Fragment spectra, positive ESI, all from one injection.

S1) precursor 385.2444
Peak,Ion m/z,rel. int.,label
1,70.0655,32,C4H8N+
2,84.0459,9,
3,87.1014,9,
4,110.0714,9,C5H8N3+
5,127.0867,39,C6H11N2O+
6,143.1184,8,C7H15N2O+
7,155.0815,46,C7H11N2O2+
8,169.1314,12,
9,173.0932,11,
10,215.1402,100,
11,259.1328,8,C16H19O3+ (C2H14N4O2 lost)
12,272.1619,38,
13,315.1613,10,
14,363.1861,11,
ID: Ion C18H33N4O5+, likely [M+H]+ of C18H32N4O5; structure open. Class: Polypeptides. A better scan would help confirm this. RT = 2.6 min.
Possible structures for C18H32N4O5 [M+H]+ (probability): CC(C)CC(N)C(=O)NCC(=O)N1CCCC1C(=O)NC(C(=O)O)C(C)C (in silico) (0.09); CCC(C)C(N)C(=O)NCC(=O)N1CCCC1C(=O)NC(C(=O)O)C(C)C (in silico) (0.07); something else (0.84)

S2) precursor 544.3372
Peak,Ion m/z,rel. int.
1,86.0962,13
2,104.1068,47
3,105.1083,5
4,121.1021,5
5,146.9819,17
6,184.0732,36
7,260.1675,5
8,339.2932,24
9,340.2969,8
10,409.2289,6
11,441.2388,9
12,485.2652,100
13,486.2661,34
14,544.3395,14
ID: The ion is C26H52NNaO7P+. RT = 6.9 min

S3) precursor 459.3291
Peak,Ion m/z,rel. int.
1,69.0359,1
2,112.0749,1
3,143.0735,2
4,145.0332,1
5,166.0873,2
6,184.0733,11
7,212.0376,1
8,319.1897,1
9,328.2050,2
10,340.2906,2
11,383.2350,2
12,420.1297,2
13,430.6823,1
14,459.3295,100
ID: No confident formula. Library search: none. RT = 7.1 min

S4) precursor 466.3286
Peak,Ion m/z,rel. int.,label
1,86.0971,10,C5H12N+
2,107.0885,10,
3,124.9989,11,C2H6O4P+
4,133.0957,11,
5,155.0104,11,C3H8O5P+
6,184.0736,34,C5H15NO4P+
7,264.2710,8,
8,294.3149,100,C20H40N+ (C3H9O6P lost)
9,295.3212,18,
10,312.3255,30,C20H42NO+ (C3H7O5P lost)
11,313.3333,12,
12,392.2932,9,
13,448.3203,9,
14,466.3289,10,precursor
ID: Likely the lipid LPE O-18:1 (C23H48NO6P, [M+H]+). RT = 7.6 min

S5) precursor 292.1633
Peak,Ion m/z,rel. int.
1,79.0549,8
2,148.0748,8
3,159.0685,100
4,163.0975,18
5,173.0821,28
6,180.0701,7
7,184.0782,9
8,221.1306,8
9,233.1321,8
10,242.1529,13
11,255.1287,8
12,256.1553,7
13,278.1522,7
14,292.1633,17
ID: No confident formula. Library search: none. RT = 8.3 min

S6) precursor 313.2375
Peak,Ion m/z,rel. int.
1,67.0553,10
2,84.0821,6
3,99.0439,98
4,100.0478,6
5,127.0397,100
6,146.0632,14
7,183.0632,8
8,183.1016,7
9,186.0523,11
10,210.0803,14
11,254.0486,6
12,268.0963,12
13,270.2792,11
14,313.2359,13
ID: Fragments with one fitting formula: 99.0439 C5H7O2+. No confident formula. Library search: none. RT = 8.7 min

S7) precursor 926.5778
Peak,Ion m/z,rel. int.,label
1,162.0764,8,C6H12NO4+
2,188.0926,6,
3,220.0373,16,C7H11NO5P+
4,239.2356,8,C16H31O+
5,250.0440,5,
6,304.0799,16,C15H14NO6+
7,591.5380,5,
8,623.5046,100,C37H70NO4P+•
9,624.5098,42,
10,625.5063,11,
11,842.5339,15,C48H77NO9P+ (CH8O4 lost)
12,843.5373,6,
13,891.5648,7,
14,926.5798,5,precursor
ID: Tentatively CCC=CCC=CCC=CCC=CCC=CCC=CCCC(=O)OC(COC(=O)CCCCCCCCCCCCCCC)COP(=O)(O)OCCNCC1(O)OCC(O)C(O)C1O or a related isomer (C49H84NO13P, [M+H]+). RT = 13.0 min.
Possible structures for C49H84NO13P [M+H]+ (probability): CCC=CCC=CCC=CCC=CCC=CCC=CCCC(=O)OC(COC(=O)CCCCCCCCCCCCCCC)COP(=O)(O)OCCNCC1(O)OCC(O)C(O)C1O (0.53); something else (0.47)

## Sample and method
Acquired on: impact
This injection: run type: medium control; setting: static 24-well plate, 37 C; medium: Winstanley artificial sputum medium; time: 72 h
Data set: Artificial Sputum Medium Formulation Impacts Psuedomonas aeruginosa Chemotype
Keywords: artificial sputum medium, ASM, Biofilm
